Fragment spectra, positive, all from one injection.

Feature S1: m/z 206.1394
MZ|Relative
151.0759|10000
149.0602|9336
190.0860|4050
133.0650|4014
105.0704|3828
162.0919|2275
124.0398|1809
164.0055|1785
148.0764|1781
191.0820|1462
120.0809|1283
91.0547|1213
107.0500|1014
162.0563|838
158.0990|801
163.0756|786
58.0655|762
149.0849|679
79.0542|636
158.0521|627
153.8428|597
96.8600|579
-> By mass alone: 58.0655 C3H8N+. No formula scored well. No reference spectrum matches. RT = 8.3 min

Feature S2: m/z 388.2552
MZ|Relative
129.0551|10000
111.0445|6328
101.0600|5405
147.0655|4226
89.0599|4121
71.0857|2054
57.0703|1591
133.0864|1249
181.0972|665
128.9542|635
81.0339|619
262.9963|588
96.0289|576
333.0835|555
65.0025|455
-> Reads as magnesium adduct ion (MgC18H38NO6+). Estimated probability 0.58. RT = 8.3 min

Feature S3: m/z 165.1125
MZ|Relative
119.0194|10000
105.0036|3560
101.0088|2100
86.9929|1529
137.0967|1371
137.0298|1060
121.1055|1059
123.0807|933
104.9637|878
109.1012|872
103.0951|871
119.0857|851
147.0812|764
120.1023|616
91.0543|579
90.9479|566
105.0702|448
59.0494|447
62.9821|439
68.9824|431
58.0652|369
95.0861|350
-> Ion formula probably C7H17O4+. This spectrum alone may not be enough to confirm it. Much of the strong signal is not assigned to this ion. RT = 8.3 min

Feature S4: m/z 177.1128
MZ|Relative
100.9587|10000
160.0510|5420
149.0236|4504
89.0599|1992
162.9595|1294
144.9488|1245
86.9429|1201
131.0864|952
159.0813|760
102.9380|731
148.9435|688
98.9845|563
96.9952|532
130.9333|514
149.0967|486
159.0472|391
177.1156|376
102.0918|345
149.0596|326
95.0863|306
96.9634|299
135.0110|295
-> Ion formula probably C8H17O4+. This spectrum alone may not be enough to confirm it. Much of the strong signal is not assigned to this ion. RT = 8.4 min

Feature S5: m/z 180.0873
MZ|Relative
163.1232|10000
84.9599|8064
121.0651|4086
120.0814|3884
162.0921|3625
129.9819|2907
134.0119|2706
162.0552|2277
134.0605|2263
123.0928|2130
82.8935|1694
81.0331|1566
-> No formula scored well. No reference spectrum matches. RT = 8.4 min

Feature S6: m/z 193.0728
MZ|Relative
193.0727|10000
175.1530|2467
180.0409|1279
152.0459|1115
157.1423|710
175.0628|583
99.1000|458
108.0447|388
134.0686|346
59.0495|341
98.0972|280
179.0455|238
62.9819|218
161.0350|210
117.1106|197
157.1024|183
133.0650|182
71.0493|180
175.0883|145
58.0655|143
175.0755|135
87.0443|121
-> Ion formula probably C8H9N4O2+. RT = 8.4 min

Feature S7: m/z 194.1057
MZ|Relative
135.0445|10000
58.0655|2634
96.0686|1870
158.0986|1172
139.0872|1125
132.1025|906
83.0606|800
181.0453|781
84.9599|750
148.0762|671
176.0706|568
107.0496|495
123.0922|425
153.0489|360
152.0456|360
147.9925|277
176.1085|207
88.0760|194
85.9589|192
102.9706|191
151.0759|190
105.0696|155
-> By mass alone: 139.0872 C7H11N2O+, 83.0606 C4H7N2+, 58.0655 C3H8N+. No formula scored well. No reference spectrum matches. RT = 8.4 min

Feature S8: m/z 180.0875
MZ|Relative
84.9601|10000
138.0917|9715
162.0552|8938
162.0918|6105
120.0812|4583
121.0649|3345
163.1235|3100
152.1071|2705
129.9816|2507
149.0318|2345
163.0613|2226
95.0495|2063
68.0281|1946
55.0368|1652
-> By mass alone: 121.0649 C8H9O+. No formula scored well. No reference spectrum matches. RT = 8.4 min

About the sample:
Mass spectrometer: Q Exactive
Preparation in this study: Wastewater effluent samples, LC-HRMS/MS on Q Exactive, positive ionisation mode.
This injection: method: positive mode LC-MS/MS Q Exactive; material: wastewater effluent
Dataset: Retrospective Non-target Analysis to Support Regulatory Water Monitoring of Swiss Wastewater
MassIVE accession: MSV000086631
